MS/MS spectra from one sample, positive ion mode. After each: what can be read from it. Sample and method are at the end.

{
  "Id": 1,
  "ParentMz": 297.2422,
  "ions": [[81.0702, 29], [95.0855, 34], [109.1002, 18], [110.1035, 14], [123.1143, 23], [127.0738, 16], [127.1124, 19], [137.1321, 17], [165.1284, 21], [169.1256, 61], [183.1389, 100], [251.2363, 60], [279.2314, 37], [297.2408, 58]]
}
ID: Composition C18H33O3+; not identified further. A better scan would help confirm this. Eluted at 347 s.

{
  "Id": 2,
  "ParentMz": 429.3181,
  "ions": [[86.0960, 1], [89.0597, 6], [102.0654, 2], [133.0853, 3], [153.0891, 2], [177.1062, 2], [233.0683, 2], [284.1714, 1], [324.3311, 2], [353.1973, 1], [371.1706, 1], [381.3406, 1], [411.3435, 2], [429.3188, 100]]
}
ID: By mass alone: 133.0853 C6H13O3+, 89.0597 C4H9O2+, 86.0960 C5H12N+. Commonly read as 133.0853 (polyethylene glycol unit), 89.0597 (polyethylene glycol unit), 86.0960 (leucine or isoleucine immonium), though other structures fit. Eluted at 351 s.

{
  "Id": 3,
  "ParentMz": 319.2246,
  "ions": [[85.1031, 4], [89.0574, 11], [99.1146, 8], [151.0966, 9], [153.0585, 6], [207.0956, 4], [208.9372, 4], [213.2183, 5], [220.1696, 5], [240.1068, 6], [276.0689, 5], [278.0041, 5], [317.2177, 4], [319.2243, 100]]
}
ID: Composition C18H32NaO3+; not identified further. Another ion of the same compound would help confirm this. Eluted at 349 s.

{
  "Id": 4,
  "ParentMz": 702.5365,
  "ions": [[85.0998, 28], [89.0592, 95, "C4H9O2+"], [113.1315, 13, "C8H17+"], [133.0857, 75, "C6H13O3+"], [177.1118, 58, "C8H17O4+"], [183.2109, 19, "C13H27+"], [221.1392, 19], [265.1666, 14, "C15H23NO3+•"], [271.2665, 15], [315.2888, 20, "C19H39O3+"], [503.3000, 24], [685.5117, 69], [686.5073, 20], [702.5394, 100, "C35H76NO12+ (precursor)"]]
}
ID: Tentatively CCCCCCCCCCCCCOCCOCCOCCOCCOCCOCCOCCOCCOCCOCCOCCO or a related isomer (C35H72O12, [M+NH4]+). Likely class: Organooxygen compounds. (p = 0.52). Eluted at 369 s.
Chance of each structure for C35H72O12 [M+NH4]+: CCCCCCCCCCCCCOCCOCCOCCOCCOCCOCCOCCOCCOCCOCCOCCO: 41% | CC(C)CCCCCCCCCCOCCOCCOCCOCCOCCOCCOCCOCCOCCOCCOCCO: 7% | other: 52%

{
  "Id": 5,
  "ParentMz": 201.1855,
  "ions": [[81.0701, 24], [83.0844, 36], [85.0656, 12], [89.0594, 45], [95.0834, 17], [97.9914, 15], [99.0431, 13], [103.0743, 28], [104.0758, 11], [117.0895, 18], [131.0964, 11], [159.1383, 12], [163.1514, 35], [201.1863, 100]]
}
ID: Neutral losses: C3H6 to 159.1383. By mass alone: 159.1383 C9H19O2+, 89.0594 C4H9O2+. Commonly read as 89.0594 (polyethylene glycol unit), though other structures fit. Eluted at 341 s.

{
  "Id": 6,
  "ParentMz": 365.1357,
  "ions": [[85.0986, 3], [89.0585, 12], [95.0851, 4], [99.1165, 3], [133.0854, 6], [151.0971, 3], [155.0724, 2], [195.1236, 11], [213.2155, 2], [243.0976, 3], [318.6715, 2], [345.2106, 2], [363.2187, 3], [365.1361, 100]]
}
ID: Composition C20H22NaO5+; not identified further. Another ion of the same compound would help confirm this. Eluted at 348 s.

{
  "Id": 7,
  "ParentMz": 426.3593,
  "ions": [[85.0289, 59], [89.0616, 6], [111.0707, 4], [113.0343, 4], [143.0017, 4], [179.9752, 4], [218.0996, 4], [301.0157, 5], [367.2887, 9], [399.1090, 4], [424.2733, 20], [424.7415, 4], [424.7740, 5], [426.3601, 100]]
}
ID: By mass alone: 113.0343 C4H5N2O2+, 85.0289 C4H5O2+. Eluted at 335 s.

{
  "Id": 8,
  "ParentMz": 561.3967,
  "ions": [[85.1016, 3, "C6H13+"], [87.0442, 2, "C4H7O2+"], [89.0593, 12, "C4H9O2+"], [124.0793, 2], [133.0856, 6, "C6H13O3+"], [149.0589, 3, "C9H9O2+"], [155.1004, 3], [166.0928, 1], [177.1091, 2], [189.1158, 1], [232.1301, 2], [375.2082, 1], [537.7911, 1], [561.3978, 100, "C28H58NaO9+ (precursor)"]]
}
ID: Likely formula C28H58O9 ([M+Na]+, ion C28H58NaO9+). (p = 0.88). Eluted at 349 s.
Chance of each structure for C28H58O9 [M+Na]+: Octaethylene glycol monododecyl ether, CCCCCCCCCCCCOCCOCCOCCOCCOCCOCCOCCOCCO: 46% | other: 54%

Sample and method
Organism: Homo sapiens
Acquired on: maXis
Run details: extract: 90% EtOH; treatment: antibiotic use within <1 month; clinical group: vaginal birth; material: stool
Dataset: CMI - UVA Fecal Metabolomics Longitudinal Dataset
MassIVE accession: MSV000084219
